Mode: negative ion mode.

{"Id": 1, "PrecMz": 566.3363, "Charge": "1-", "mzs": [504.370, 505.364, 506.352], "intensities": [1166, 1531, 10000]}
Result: Formula candidates: C27H52NO9S- (53% of fragment height). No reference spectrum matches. Retention time: 5118 s. CE 35.

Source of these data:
Listed for the study as a whole: Petroselinum crispum, blank sample
Instrument: LTQ-FT (Thermo Fisher Scientific)
Sample metadata: treatment: cultivation shelf grown, 34S labeled; cultivar: Paramount; tissue: shoot
Dataset: LC-MS analysis of parsley
